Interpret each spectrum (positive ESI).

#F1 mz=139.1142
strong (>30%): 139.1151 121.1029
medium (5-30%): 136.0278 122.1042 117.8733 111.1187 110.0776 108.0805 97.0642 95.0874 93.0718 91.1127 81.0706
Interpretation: Losses from the precursor: H2O to 121.1029, CO to 111.1187, C2H6O to 93.0718. Fragments with one fitting formula: 121.1029 C9H13+, 111.1187 C8H15+, 95.0874 C7H11+, 93.0718 C7H9+. Formula: undetermined. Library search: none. Retention 190 s.

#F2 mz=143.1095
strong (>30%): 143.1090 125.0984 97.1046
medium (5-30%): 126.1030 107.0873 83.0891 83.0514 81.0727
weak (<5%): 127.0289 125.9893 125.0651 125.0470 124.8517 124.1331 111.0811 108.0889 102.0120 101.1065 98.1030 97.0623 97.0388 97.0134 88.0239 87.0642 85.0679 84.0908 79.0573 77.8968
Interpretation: Losses from the precursor: H2O to 125.0984, 2 H2O to 107.0873, CH2O2 to 97.1046, C2H4O2 to 83.0891. Fragments with one fitting formula: 83.0514 C5H7O+. Formula: undetermined. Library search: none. Retention 198 s.

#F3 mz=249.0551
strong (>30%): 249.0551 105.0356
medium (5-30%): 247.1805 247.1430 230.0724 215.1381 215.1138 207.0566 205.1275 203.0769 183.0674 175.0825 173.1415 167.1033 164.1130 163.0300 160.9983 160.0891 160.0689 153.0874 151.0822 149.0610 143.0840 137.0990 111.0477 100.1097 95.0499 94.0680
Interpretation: Best ion formula, uncertain: C11H14KO4+. Another ion of the same compound would help confirm this. Much of the strong signal is not assigned to this ion. Retention 193 s.

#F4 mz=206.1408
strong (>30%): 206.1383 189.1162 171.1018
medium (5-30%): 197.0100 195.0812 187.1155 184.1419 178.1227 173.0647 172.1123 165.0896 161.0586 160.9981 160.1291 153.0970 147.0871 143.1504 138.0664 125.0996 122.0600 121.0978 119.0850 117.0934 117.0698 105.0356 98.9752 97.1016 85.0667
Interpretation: The ion is C9H20NO4+. A better scan would help confirm this. Retention 189 s.

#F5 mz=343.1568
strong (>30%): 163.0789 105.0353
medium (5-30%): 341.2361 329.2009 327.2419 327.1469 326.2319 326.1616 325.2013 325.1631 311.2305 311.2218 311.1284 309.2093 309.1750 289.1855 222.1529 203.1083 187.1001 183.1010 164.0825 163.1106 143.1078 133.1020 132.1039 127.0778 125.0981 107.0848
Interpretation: The ion is C20H23O5+. Much of the strong signal is not assigned to this ion. Retention 203 s.

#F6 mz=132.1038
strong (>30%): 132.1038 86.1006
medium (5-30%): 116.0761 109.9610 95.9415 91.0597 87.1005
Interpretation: The ion is C6H14NO2+. A better scan would help confirm this. Retention 192 s.

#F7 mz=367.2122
strong (>30%): 367.2111 [C18H32NaO6+ (precursor)]
medium (5-30%): 365.2450 365.2003 365.1406 350.2367 350.2022 349.2029 [C18H30NaO5+ loss of H2O] 348.1873 347.1843 331.1905 329.1708 322.2124 265.1465 [C15H21O4+] 251.1267 [C12H20NaO4+] 247.0923 211.1351 [C12H19O3+] 205.1204 [C11H18NaO2+] 195.0674 [C10H11O4+] 181.1233 175.1096 [C10H16NaO+] 163.1148 [C11H15O+] 143.1029 105.0342 [C7H5O+]
weak (<5%): 214.0886 195.1340 175.0902 142.1178 123.1187 [C9H15+]
Interpretation: Best ion formula, uncertain: C18H32NaO6+. Another ion of the same compound would help confirm this. Retention 199 s.

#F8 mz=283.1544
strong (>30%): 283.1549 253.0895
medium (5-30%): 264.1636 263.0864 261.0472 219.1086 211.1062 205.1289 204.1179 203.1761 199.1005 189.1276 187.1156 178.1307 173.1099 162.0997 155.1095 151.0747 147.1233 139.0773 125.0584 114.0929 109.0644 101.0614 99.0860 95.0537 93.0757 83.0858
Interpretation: Best ion formula, uncertain: C15H23O5+. A better scan would help confirm this. Much of the strong signal is not assigned to this ion. Retention 191 s.

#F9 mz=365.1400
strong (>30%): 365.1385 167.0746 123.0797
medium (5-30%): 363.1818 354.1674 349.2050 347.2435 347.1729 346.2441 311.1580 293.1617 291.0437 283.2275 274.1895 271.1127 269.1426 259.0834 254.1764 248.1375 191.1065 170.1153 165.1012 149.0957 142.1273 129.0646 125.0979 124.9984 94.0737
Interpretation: Best ion formula, uncertain: C20H22NaO5+. Another ion of the same compound would help confirm this. Much of the strong signal is not assigned to this ion. Retention 192 s.

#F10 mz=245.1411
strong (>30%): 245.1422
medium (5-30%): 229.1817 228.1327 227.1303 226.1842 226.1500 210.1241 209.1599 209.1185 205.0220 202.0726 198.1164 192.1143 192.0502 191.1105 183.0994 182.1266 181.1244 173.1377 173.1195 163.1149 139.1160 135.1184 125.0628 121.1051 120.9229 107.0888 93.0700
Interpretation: Best ion formula, uncertain: C12H21O5+. Retention 189 s.

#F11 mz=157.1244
strong (>30%): 157.1236 [C9H17O2+ (precursor)] 139.1143 [C9H15O+ loss of H2O] 121.1026 [C9H13+ loss of 2 H2O] 97.1023 [C7H13+ loss of C2H4O2] 97.0700
medium (5-30%): 155.0684 141.1005 140.1205 139.0795 139.0185 122.1082 121.9787 121.1349 111.1145 101.0664 97.1268 93.0724 [C7H9+ loss of C2H8O2] 91.0539 [C7H7+ loss of C2H10O2] 85.1018 [C6H13+ loss of C3H4O2]
weak (<5%): 95.0846 [C7H11+ loss of C2H6O2] 88.0219
Interpretation: Likely formula C9H16O2 ([M+H]+, ion C9H17O2+). Retention 190 s.
Possible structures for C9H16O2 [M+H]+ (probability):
Delta-nonalactone, CCCCC1CCCC(=O)O1, p=17%
3-Hexenyl propanoate, CCC=CCCOC(=O)CC, p=5%
3-Methylenehexyl acetate, C=C(CCC)CCOC(C)=O, p=4%
-Nonanolactone, CCCCCC1CCC(=O)O1, p=3%
not listed, p=71%

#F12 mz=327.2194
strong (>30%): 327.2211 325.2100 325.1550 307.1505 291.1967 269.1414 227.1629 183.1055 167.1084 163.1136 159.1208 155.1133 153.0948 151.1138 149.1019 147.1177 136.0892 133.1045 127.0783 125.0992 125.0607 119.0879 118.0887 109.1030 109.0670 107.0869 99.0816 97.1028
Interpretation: Best ion formula, uncertain: C18H31O5+. Retention 201 s.

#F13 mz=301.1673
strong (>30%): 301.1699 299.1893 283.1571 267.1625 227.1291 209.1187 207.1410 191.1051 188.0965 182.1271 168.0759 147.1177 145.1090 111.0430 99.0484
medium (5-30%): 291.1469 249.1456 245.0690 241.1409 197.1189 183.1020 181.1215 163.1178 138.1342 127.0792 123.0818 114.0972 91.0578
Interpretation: Losses from the precursor: H2O to 283.1571. Ranked ion formulas (unconfirmed): C16H21N4O2+ (score 0.36, explains 64%). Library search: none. Retention 191 s.

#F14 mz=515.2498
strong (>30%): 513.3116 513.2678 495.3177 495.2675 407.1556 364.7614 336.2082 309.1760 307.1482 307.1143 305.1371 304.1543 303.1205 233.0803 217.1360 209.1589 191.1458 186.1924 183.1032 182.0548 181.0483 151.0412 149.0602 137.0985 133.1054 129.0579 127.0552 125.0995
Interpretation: Best ion formula, uncertain: C25H39O11+. A better scan would help confirm this. Retention 201 s.

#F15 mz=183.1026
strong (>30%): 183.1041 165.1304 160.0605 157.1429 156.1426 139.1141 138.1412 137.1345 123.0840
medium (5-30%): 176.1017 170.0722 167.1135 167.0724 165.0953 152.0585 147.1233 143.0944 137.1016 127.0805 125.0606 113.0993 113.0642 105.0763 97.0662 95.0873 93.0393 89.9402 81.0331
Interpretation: Best ion formula, uncertain: C10H15O3+. Much of the strong signal is not assigned to this ion. Retention 199 s.

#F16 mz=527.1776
strong (>30%): 181.0522 [C9H9O4+]
medium (5-30%): 343.1047 [C15H19O9+] 325.0938 [C15H17O8+] 199.0626 [C9H11O5+] 185.0835 [C9H13O4+] 182.0553
weak (<5%): 525.3602 525.2508 524.3149 511.2917 510.3267 490.3131 351.1475 344.1069 316.1575 301.1019 283.0856 253.1174 233.0818 207.1041 186.0892 183.0556 166.0308 165.0922 155.0743 140.0457 125.0636 123.0459
Interpretation: Tentatively COc1cc(C(=O)OCC2OC(Oc3cc(OC)c(OC)c(OC)c3)C(O)C(O)C2O)cc(OC)c1O or a related isomer (C24H30O13, [M+H]+). Retention 198 s.
Possible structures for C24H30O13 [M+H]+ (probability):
COc1cc(C(=O)OCC2OC(Oc3cc(OC)c(OC)c(OC)c3)C(O)C(O)C2O)cc(OC)c1O, p=12%
COc1cc(OC)c(OC2OC(COC(=O)c3cc(OC)c(O)c(OC)c3)C(O)C(O)C2O)c(OC)c1 (in silico), p=4%
not listed, p=84%

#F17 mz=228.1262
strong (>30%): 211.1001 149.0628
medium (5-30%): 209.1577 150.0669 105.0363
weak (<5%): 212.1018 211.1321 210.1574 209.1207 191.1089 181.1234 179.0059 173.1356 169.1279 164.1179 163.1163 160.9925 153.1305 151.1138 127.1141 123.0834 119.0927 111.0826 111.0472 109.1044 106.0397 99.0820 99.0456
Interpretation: The ion is C11H18NO4+. A better scan would help confirm this. Much of the strong signal is not assigned to this ion. Retention 198 s.

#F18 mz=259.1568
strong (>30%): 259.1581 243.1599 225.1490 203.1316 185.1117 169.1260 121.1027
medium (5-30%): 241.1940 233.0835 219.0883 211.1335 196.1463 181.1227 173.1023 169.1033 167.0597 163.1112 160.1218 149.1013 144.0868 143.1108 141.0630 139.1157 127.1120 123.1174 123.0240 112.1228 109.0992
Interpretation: Losses from the precursor: C5H8O4 to 127.1120. Fragments with one fitting formula: 121.1027 C9H13+. Formula: undetermined. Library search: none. Retention 201 s.

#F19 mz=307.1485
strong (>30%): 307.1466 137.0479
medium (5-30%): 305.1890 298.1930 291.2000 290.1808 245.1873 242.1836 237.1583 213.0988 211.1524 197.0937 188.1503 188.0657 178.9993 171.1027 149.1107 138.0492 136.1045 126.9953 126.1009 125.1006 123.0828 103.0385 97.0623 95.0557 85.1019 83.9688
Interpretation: Fragments with one fitting formula: 123.0828 C8H11O+, 103.0385 C4H7O3+, 85.1019 C6H13+. Formula: undetermined. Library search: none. Retention 192 s.

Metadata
Sample origin: Homo sapiens
MS platform: maXis
Preparation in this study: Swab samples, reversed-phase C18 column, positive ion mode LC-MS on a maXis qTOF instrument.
This injection: material: swab, mouth; method: C18 column, positive mode, maXis
Project: Surferbiome Morocco
Tags: surferbiome, americangut
